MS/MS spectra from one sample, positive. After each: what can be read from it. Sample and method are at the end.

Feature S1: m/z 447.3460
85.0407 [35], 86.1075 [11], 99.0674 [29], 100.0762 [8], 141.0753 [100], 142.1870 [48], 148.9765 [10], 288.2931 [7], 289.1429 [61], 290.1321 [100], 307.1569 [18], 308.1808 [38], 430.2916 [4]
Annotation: Best ion formula, uncertain: C28H47O4+. This scan alone may not settle the call. Some main peaks are unassigned, so the spectrum may be mixed. Observed at 1838 s.

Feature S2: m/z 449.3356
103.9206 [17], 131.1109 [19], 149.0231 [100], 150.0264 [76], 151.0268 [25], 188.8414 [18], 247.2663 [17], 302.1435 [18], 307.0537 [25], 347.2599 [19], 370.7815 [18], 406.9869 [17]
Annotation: Best ion formula, uncertain: C26H45N2O4+. This scan alone may not settle the call. Observed at 1819 s.

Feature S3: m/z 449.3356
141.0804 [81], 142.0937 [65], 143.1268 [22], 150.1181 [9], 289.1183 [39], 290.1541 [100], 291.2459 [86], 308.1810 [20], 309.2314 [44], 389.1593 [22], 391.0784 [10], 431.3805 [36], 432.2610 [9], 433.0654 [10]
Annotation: Best ion formula, uncertain: C26H45N2O4+. This scan alone may not settle the call. Observed at 1819 s.

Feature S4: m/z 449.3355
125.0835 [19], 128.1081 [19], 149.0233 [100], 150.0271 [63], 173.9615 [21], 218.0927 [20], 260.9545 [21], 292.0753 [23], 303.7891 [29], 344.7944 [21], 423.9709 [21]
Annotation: Best ion formula, uncertain: C26H45N2O4+. This scan alone may not settle the call. Observed at 1834 s.

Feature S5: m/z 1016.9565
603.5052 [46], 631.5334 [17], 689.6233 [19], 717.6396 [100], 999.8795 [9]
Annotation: Best ion formula, uncertain: C65H126NO6+. Observed at 1913 s.

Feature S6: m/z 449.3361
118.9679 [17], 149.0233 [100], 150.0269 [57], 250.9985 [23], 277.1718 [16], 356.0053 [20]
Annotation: Best ion formula, uncertain: C26H45N2O4+. Observed at 1888 s.

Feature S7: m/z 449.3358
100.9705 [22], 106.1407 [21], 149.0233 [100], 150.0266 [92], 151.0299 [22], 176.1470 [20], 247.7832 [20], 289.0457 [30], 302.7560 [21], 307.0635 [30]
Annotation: Best ion formula, uncertain: C26H45N2O4+. This scan alone may not settle the call. Observed at 1909 s.

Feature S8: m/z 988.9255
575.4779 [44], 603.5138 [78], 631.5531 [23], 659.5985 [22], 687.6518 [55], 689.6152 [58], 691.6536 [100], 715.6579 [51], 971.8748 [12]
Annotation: The ion is C63H122NO6+. Observed at 1870 s.

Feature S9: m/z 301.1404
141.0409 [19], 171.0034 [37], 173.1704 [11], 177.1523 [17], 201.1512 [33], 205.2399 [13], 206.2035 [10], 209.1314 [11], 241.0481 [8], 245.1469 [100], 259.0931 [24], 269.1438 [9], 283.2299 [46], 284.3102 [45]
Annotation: Neutral losses: C3H6 to 259.0931. Best ion formula, uncertain: C16H22NaO4+. This scan alone may not settle the call. Observed at 1916 s.

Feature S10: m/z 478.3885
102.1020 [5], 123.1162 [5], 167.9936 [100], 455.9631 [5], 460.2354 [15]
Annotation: Best ion formula, uncertain: C29H52NO4+. This scan alone may not settle the call. Observed at 1883 s.

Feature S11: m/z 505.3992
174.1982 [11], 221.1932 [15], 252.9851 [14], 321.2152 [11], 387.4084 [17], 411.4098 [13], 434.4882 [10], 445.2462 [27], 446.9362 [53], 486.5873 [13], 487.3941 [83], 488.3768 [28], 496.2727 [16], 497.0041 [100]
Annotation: Best ion formula, uncertain: C30H53N2O4+. Some main peaks are unassigned, so the spectrum may be mixed. Observed at 1872 s.

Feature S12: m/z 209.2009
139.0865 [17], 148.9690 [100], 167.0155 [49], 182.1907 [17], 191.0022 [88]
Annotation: Neutral losses: HCN to 182.1907. Observed at 1850 s.

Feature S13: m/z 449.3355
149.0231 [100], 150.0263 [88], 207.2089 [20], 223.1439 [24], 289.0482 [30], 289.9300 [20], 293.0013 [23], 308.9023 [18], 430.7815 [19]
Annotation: Best ion formula, uncertain: C26H45N2O4+. This scan alone may not settle the call. Observed at 1867 s.

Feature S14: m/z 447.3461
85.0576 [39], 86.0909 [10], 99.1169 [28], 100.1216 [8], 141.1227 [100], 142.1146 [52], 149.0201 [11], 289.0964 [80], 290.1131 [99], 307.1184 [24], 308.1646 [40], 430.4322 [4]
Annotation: Best ion formula, uncertain: C28H47O4+. Some main peaks are unassigned, so the spectrum may be mixed. Observed at 1889 s.

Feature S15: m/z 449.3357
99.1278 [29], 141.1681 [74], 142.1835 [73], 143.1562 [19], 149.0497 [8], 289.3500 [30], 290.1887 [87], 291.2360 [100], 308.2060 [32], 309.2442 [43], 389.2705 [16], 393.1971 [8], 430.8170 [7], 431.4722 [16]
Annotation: Best ion formula, uncertain: C26H45N2O4+. This scan alone may not settle the call. Some main peaks are unassigned, so the spectrum may be mixed. Observed at 1846 s.

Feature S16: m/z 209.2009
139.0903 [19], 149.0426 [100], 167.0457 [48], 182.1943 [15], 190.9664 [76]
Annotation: Reads as siloxane background ion. This scan alone may not settle the call. Estimated probability 0.93. Observed at 1875 s.

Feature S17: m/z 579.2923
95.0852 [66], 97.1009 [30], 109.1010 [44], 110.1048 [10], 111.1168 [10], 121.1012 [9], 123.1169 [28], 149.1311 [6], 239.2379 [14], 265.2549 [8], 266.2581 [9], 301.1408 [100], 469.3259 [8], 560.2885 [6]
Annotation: Best ion formula, uncertain: C32H44NaO8+. Estimated probability 0.59. Observed at 1878 s.

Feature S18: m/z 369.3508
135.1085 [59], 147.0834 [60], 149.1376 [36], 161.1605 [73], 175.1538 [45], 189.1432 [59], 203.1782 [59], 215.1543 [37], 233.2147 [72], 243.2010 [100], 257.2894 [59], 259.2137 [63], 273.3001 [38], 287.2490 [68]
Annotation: The ion is C27H45+. This scan alone may not settle the call. Some main peaks are unassigned, so the spectrum may be mixed. Observed at 1828 s.

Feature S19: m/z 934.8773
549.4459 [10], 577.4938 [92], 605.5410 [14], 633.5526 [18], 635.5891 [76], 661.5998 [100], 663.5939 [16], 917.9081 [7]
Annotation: The ion is C59H116NO6+. Observed at 1816 s.

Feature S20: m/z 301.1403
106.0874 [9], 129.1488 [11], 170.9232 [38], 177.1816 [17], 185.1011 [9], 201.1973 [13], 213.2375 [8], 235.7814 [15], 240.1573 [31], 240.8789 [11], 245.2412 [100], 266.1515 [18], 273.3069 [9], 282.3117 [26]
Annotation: Best ion formula, uncertain: C16H22NaO4+. This scan alone may not settle the call. Observed at 1867 s.

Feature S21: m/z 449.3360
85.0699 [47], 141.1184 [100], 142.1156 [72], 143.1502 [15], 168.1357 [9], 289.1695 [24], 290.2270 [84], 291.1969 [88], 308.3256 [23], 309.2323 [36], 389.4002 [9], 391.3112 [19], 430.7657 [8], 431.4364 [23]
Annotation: Best ion formula, uncertain: C26H45N2O4+. This scan alone may not settle the call. Some main peaks are unassigned, so the spectrum may be mixed. Observed at 1900 s.

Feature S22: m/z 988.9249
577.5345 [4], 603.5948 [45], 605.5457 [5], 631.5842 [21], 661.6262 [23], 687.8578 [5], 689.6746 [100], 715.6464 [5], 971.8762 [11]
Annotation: Best ion formula, uncertain: C63H122NO6+. Observed at 1849 s.

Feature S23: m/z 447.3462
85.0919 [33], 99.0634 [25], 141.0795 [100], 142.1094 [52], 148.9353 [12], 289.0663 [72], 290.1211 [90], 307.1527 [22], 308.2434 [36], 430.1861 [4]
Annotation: Best ion formula, uncertain: C28H47O4+. This scan alone may not settle the call. Some main peaks are unassigned, so the spectrum may be mixed. Observed at 1911 s.

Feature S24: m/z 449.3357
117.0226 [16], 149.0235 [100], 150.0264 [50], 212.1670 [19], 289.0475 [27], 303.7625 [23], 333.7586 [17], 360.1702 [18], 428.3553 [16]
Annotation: Best ion formula, uncertain: C26H45N2O4+. Observed at 1846 s.

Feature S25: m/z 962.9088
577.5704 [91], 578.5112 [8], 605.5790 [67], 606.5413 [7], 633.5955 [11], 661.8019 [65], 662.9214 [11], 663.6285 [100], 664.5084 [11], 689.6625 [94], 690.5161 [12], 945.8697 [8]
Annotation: The ion is C61H120NO6+. This scan alone may not settle the call. Observed at 1852 s.

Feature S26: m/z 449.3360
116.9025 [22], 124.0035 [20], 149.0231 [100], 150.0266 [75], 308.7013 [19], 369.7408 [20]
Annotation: Best ion formula, uncertain: C26H45N2O4+. Observed at 1899 s.

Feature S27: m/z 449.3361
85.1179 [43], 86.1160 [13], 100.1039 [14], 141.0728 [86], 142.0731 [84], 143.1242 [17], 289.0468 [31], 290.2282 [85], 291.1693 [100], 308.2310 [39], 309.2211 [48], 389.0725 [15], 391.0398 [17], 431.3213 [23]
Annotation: Best ion formula, uncertain: C26H45N2O4+. Some main peaks are unassigned, so the spectrum may be mixed. Observed at 1889 s.

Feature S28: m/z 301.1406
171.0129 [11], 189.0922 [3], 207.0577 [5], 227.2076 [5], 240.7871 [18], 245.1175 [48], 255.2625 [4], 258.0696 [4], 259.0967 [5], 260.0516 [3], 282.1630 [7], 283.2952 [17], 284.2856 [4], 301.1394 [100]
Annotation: Best ion formula, uncertain: C16H22NaO4+. This scan alone may not settle the call. Observed at 1886 s.

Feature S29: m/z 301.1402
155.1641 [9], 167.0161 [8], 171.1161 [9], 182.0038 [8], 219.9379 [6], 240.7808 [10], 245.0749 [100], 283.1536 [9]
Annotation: Best ion formula, uncertain: C16H22NaO4+. This scan alone may not settle the call. Observed at 1856 s.

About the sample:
Organism: Homo sapiens
Study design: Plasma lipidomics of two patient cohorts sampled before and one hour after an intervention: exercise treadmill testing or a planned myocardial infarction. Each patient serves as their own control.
Material: plasma
Extract: modified Folch chloroform/methanol
Method: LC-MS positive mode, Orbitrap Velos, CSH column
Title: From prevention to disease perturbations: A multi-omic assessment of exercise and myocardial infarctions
